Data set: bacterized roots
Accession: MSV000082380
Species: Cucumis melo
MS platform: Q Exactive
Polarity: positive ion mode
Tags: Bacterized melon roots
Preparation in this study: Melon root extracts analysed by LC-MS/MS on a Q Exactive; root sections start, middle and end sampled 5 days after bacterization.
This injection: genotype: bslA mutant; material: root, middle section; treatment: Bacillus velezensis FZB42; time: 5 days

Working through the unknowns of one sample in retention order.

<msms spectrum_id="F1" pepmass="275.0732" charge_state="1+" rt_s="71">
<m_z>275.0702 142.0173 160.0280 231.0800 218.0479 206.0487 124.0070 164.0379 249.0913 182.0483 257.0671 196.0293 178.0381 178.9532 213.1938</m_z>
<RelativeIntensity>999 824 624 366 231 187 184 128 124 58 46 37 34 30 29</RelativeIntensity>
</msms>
Probably not a sample metabolite as such: calcium adduct ion, CaC15H13N3+.

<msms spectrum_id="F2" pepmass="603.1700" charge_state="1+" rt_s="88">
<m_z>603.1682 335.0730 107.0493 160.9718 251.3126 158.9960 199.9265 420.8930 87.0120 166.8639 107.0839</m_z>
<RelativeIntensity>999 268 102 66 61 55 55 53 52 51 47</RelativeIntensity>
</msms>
C27H32NaO14+; most likely C27H32O14 as [M+Na]+. No structure assigned.
Peak formulas, by exact mass: 107.0493 = C7H7O+; 160.9718 = C4HO7+; 335.0730 = C14H16NaO8+; 603.1682 = precursor

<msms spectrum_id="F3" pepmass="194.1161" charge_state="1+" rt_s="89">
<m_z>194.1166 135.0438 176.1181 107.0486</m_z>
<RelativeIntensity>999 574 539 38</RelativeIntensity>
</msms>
Best ion formula, uncertain: C11H16NO2+.
Peak formulas, by exact mass: 107.0486 = C7H7O+ (loss of C4H9NO); 135.0438 = C8H7O2+ (loss of C3H9N); 194.1166 = precursor

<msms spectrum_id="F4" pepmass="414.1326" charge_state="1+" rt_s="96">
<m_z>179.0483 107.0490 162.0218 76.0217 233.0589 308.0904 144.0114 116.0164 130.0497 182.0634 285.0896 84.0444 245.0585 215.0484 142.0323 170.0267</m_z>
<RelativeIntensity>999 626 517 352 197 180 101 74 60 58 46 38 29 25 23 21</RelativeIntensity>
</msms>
Tentatively S-(4-Hydroxybenzyl)glutathione, NC(CCC(=O)NC(CSCc1ccc(O)cc1)C(=O)NCC(=O)O)C(=O)O or a related isomer (C17H23N3O7S, [M+H]+). Likely class: Carboxylic acids and derivatives.
Candidates for C17H23N3O7S [M+H]+, with the chance of each: S-(4-Hydroxybenzyl)glutathione, NC(CCC(=O)NC(CSCc1ccc(O)cc1)C(=O)NCC(=O)O)C(=O)O, p=0.17; NC(CCC(=O)NC(CSCc1ccccc1O)C(=O)NCC(=O)O)C(=O)O, p=0.03; other, p=0.80
Peak formulas, by exact mass: 76.0217 = C2H6NS+; 107.0490 = C7H7O+; 116.0164 = C4H6NOS+; 130.0497 = C5H8NO3+; 144.0114 = C5H6NO2S+; 162.0218 = C5H8NO3S+; 182.0634 = C9H12NOS+; 285.0896 = C12H17N2O4S+; 308.0904 = C10H18N3O6S+

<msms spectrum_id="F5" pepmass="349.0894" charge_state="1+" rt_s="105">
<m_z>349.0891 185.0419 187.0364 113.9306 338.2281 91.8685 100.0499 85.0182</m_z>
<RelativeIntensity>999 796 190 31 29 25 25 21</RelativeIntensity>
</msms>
Tentatively Coumaroyl Hexoside, O=C(C=Cc1ccc(O)cc1)OC1OC(CO)C(O)C(O)C1O or a related isomer (C15H18O8, [M+Na]+).
Peak formulas, by exact mass: 185.0419 = C6H10NaO5+; 187.0364 = C9H8NaO3+; 349.0891 = precursor

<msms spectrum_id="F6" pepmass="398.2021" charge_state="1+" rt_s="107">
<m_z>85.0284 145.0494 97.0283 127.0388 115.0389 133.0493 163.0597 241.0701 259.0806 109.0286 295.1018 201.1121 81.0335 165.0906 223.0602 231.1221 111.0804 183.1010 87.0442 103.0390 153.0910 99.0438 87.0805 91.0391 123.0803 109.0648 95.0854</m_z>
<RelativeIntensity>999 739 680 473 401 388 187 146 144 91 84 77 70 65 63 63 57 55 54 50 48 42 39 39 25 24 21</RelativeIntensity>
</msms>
Tentatively C=C(C)CCOC1OC(COC2OCC(O)C(O)C2O)C(O)C(O)C1O or a related isomer (C16H28O10, [M+NH4]+). Likely class: Fatty Acyls.
Candidates for C16H28O10 [M+NH4]+, with the chance of each: C=C(C)CCOC1OC(COC2OCC(O)C(O)C2O)C(O)C(O)C1O, p=0.08; C=C(C)CCOC1OC(COC2OC(CO)C(O)C2O)C(O)C(O)C1O, p=0.05; CCC=CCOC1OC(COC2OCC(O)C(O)C2O)C(O)C(O)C1O, p=0.05; other, p=0.82
Peak formulas, by exact mass: 81.0335 = C5H5O+; 85.0284 = C4H5O2+; 87.0442 = C4H7O2+; 97.0283 = C5H5O2+; 99.0438 = C5H7O2+; 103.0390 = C4H7O3+; 109.0286 = C6H5O2+; 111.0804 = C7H11O+; 115.0389 = C5H7O3+; 127.0388 = C6H7O3+; 133.0493 = C5H9O4+; 145.0494 = C6H9O4+; 153.0910 = C9H13O2+; 163.0597 = C6H11O5+; 165.0906 = C10H13O2+; 183.1010 = C10H15O3+; 201.1121 = C10H17O4+; 231.1221 = C11H19O5+; 295.1018 = C11H19O9+

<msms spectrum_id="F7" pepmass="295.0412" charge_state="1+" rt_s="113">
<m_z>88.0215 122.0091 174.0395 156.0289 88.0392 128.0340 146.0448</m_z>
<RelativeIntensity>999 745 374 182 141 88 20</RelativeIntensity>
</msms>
Best ion formula, uncertain: C9H15N2O5S2+. Another ion of the same compound would help confirm this.
Peak formulas, by exact mass: 88.0215 = C3H6NS+; 88.0392 = C3H6NO2+; 128.0340 = C5H6NO3+; 156.0289 = C6H6NO4+

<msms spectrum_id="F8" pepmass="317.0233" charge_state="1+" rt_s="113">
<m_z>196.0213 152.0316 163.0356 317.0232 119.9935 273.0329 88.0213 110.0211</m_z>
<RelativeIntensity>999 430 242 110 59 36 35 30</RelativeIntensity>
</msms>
Best ion formula, uncertain: C9H14N2NaO5S2+. Likely class: Carboxylic acids and derivatives.
Peak formulas, by exact mass: 152.0316 = C5H7NNaO3+; 317.0232 = precursor
